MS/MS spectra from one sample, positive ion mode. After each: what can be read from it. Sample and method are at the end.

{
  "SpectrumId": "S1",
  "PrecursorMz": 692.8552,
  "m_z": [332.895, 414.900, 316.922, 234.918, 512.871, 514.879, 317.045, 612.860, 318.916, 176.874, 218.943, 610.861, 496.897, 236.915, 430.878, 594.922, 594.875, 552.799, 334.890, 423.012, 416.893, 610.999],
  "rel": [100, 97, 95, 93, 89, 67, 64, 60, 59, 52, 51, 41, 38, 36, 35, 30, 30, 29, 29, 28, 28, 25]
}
Likely inorganic or metal-containing ion. Elutes at 0.5 min.

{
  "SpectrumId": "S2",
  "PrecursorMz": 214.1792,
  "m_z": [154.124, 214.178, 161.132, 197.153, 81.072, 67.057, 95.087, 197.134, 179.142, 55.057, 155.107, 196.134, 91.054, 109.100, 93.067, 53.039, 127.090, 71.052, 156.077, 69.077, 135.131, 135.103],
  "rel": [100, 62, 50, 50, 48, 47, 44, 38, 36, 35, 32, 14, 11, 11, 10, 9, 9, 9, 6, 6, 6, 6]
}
Precursor loses NH3 to 197.153, H2O + NH3 to 179.142. By mass alone: 155.107 C9H15O2+, 154.124 C9H16NO+, 53.039 C4H5+. Elutes at 0.5 min.

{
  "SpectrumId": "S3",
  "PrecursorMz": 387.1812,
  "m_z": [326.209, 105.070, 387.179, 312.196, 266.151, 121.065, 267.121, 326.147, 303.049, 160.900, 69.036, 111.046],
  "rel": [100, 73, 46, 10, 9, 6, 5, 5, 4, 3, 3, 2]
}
Best ion formula, uncertain: C22H27O6+. Elutes at 0.5 min.

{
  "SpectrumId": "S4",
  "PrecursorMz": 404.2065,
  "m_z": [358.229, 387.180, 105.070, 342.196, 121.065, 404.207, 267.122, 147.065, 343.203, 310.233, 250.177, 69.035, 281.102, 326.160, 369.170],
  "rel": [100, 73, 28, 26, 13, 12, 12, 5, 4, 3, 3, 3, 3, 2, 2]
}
Best ion formula, uncertain: C22H30NO6+. Elutes at 0.6 min.

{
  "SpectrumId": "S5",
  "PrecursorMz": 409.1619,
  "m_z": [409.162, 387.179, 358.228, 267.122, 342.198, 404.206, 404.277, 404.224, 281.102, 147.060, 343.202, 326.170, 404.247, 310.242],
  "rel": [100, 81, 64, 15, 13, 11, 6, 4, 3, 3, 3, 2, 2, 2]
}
Best ion formula, uncertain: C22H26NaO6+. This ion alone may not settle the call. Some main peaks are unassigned, so the spectrum may be mixed. Elutes at 0.6 min.

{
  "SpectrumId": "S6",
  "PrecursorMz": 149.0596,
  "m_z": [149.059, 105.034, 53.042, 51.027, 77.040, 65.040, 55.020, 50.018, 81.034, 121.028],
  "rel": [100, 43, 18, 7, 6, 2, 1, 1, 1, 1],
  "annotation": ["C9H9O2+ (precursor)", "C7H5O+ (loss of C2H4O)", "", "", "", "", "", "", "", ""]
}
[M+H-H2O]+ of C9H10O3; best candidate, uncertain: 2-Hydroxyethyl benzoate, O=C(OCCO)c1ccccc1. Elutes at 0.6 min.
Structure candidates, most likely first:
2-Hydroxyethyl benzoate, O=C(OCCO)c1ccccc1 as [M+H-H2O]+ (0.54)
Vinyl benzoate, C=COC(=O)c1ccccc1 as [M+H]+ (0.08)
not listed (0.38)

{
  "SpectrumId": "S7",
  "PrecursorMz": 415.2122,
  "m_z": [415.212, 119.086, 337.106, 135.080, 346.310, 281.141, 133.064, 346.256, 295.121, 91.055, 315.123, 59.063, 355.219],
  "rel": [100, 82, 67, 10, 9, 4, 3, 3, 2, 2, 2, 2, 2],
  "annotation": ["C24H31O6+ (precursor)", "C9H11+", "", "C9H11O+", "", "", "", "", "", "", "", "", ""]
}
Ion C24H31O6+, likely [M+H]+ of C24H30O6; structure open. Elutes at 0.7 min.
Structure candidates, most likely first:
CCc1ccc(C2OC3COC(c4ccc(CC)cc4)OC3C(C(O)CO)O2)cc1 as [M+H]+ (0.20)
Dimethyldibenzylidene sorbitol, Cc1ccc(C2OC3COC(c4ccc(C)c(C)c4)OC3C(C(O)CO)O2)cc1C as [M+H]+ (0.20)
Schizandrin, COc1cc2c(c(OC)c1OC)-c1c(cc(OC)c(OC)c1OC)CC(C)(O)C(C)C2 as [M+H-H2O]+ (0.11)
CCc1cccc(C2OC3COC(c4cccc(CC)c4)OC3C(C(O)CO)O2)c1 as [M+H]+ (0.10)
Cc1cc(C)cc(C2OC3COC(c4cc(C)cc(C)c4)OC3C(C(O)CO)O2)c1 as [M+H]+ (0.07)
not listed (0.32)

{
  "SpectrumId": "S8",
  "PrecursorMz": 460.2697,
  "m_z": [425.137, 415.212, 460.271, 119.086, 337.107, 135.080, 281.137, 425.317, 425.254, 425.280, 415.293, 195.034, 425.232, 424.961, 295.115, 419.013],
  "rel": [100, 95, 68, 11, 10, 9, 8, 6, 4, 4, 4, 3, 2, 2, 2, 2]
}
Precursor loses C2H7N to 415.212. By mass alone: 119.086 C9H11+. Elutes at 0.7 min.

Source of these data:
Species: Rattus norvegicus
Preparation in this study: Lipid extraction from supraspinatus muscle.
Sample metadata: time: 30 days after surgery; health: rotator cuff tear; material: supraspinatus muscle; setting: left shoulder
Dataset: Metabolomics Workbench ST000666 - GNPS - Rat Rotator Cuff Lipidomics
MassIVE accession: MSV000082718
